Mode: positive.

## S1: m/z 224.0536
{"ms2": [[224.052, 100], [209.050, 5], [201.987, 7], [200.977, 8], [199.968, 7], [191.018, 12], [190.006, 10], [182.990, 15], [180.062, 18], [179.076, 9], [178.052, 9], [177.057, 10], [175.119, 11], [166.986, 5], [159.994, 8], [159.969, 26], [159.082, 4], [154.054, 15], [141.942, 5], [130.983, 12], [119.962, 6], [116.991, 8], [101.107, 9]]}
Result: Ion formula probably C8H11NNaO5+. This ion alone may not settle the call. Elutes at 0.8 min.

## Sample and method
Organism: Citrus sinensis
Acquired on: maXis 4G
Preparation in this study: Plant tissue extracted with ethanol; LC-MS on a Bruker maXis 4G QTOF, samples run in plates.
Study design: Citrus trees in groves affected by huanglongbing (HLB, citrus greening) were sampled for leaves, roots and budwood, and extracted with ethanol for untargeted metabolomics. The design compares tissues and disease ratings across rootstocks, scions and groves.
Sample: hlb disease rating: 5; strain: Valencia; genotype: rootstock: Swingle; material: Leaf
Dataset: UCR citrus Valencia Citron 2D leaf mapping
